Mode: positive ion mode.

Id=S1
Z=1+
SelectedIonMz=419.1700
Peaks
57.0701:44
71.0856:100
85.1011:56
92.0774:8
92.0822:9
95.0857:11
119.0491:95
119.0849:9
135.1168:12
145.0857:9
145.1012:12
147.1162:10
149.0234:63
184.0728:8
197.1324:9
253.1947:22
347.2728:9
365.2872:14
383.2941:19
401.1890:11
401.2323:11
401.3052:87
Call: Tentative composition C22H27O8+. Another ion of the same compound would help confirm this. Estimated probability 0.57. It comes off at 13.2 min.
Annotated peaks: 57.0701 = C4H9+; 71.0856 = C5H11+; 85.1011 = C6H13+; 95.0857 = C7H11+; 119.0491 = C8H7O+; 119.0849 = C9H11+; 135.1168 = C10H15+; 145.0857 = C7H13O3+; 145.1012 = C11H13+; 147.1162 = C11H15+; 149.0234 = C8H5O3+; 197.1324 = C15H17+; 253.1947 = C19H25+

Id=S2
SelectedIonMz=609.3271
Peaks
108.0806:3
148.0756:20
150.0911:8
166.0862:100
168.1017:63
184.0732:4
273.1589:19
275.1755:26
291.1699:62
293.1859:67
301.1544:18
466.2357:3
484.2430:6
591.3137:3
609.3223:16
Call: Ion C33H45N4O7+, likely [M+H]+ of C33H44N4O7; structure open. Likely class: Tetrapyrroles and derivatives. Estimated probability 0.87. It comes off at 13.2 min.
Chance of each structure for C33H44N4O7 [M+H]+: 10% CCC1=C(C)C(Cc2[nH]c(Cc3[nH]c(CC4NC(=O)C(C)=C4CCO)c(C)c3CCC(=O)O)c(CCC(=O)O)c2C)NC1=O; 90% something else
Annotated peaks: 148.0756 = C9H10NO+; 150.0911 = C9H12NO+; 166.0862 = C9H12NO2+; 168.1017 = C9H14NO2+; 273.1589 = C16H21N2O2+; 275.1755 = C16H23N2O2+; 291.1699 = C16H23N2O3+; 293.1859 = C16H25N2O3+; 301.1544 = C17H21N2O3+; 484.2430 = C26H34N3O6+; 609.3223 = C33H45N4O7+ precursor

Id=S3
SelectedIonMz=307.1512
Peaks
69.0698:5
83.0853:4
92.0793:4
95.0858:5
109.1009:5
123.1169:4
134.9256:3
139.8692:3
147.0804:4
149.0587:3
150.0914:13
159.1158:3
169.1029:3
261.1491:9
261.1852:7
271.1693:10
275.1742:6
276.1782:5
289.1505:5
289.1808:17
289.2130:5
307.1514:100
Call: Tentative composition C15H24NaO5+. This scan alone may not settle the call. It comes off at 13.2 min.

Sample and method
Sample origin: Homo sapiens
Preparation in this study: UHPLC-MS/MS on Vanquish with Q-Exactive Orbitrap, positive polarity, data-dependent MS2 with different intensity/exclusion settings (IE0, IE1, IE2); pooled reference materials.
Treatment: omnivore diet
Method: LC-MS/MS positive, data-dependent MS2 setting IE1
Material: stool
Extract: wet
Dataset: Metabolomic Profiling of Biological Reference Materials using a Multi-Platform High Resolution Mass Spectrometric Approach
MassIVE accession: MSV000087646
